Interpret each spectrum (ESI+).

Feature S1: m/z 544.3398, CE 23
(59.0206, 1) (100.0606, 1) (104.1071, 2) (145.8890, 1) (184.0733, 100) [C5H15NO4P+] (341.6825, 1) (526.3304, 2) (544.3403, 15) [C28H51NO7P+ (precursor)].
Interpretation: Probably LPC 20:4, C28H50NO7P, as [M+H]+. (p = 0.87). It comes off at 4.3 min.

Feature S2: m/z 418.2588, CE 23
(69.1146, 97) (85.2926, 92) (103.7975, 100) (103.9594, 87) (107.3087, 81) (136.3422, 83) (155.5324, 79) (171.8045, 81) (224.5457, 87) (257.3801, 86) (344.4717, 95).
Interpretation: Best ion formula, uncertain: C24H36NO5+. A better scan would help confirm this. Much of the strong signal is not assigned to this ion. It comes off at 4.3 min.

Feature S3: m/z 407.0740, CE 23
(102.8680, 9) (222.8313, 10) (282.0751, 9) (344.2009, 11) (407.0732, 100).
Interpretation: Best ion formula, uncertain: C20H16NaO8+. This ion alone may not settle the call. It comes off at 4.3 min.

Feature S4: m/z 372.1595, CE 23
(101.0475, 14) (104.9147, 19) (105.0702, 15) [C8H9+] (117.0700, 100) [C9H9+] (141.0202, 15) (165.1662, 17) (166.0504, 20) [C8H8NO3+] (181.1014, 17) [C14H13+] (190.0502, 16) [C10H8NO3+] (228.0655, 36) [C13H10NO3+] (283.2630, 62) (294.1611, 17) (356.0709, 47) (372.1636, 35) [C24H22NO3+ (precursor)].
Interpretation: Best ion formula, uncertain: C24H22NO3+. A better scan would help confirm this. (p = 0.87). It comes off at 4.3 min.

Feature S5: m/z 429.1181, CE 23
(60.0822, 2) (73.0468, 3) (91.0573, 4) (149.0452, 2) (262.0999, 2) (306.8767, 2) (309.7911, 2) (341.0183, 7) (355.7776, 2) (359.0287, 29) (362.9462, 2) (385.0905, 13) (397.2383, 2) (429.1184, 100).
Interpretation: Likely siloxane background ion. (p = 0.95). It comes off at 4.3 min.

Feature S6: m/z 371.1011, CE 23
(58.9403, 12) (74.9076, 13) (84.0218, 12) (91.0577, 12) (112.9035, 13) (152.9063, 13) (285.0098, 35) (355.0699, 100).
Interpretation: Likely siloxane background ion. A better scan would help confirm this. (p = 0.93). It comes off at 4.3 min.

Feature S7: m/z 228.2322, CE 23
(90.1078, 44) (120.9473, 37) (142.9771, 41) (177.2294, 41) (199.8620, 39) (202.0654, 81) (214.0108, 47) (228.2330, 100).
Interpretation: The ion is C14H30NO+. A better scan would help confirm this. Much of the strong signal is not assigned to this ion. It comes off at 4.3 min.

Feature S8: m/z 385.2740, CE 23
(62.0629, 6) (62.9703, 6) (67.0540, 11) [C5H7+] (81.0698, 10) [C6H9+] (93.0698, 12) [C7H9+] (95.0852, 9) [C7H11+] (105.0699, 7) [C8H9+] (117.9257, 6) (133.0642, 7) [C9H9O+] (133.1011, 9) [C10H13+] (267.1966, 7) (341.0655, 14) (359.0759, 20) (385.2734, 100) [C25H37O3+ (precursor)].
Interpretation: Best ion formula, uncertain: C25H37O3+. A better scan would help confirm this. (p = 0.82) The spectrum may be mixed. It comes off at 4.3 min.
Structure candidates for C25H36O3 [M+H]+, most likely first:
CCC1CCCCC(C)C(=O)C2=CC3C(C=C(C)C4CCCC43)C2CC(=O)O1 (0.19)
CC12CCC3C(CCC4=CC(=O)CC(C)(OC5CC=CC5)C43C)C1CCC2O (0.06)
other (0.75)

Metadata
Organism: Homo sapiens
Acquired on: Thermo Orbitrap Exploris 240
Study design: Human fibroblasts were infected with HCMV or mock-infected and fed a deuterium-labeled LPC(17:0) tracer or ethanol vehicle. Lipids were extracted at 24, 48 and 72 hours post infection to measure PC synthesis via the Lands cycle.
Treatment: HCMV infection (TB40/E-GFP)
Material: cultured fibroblast cells
Time: 24 hours post infection
Strain: HFF-hTERT fibroblasts
Title: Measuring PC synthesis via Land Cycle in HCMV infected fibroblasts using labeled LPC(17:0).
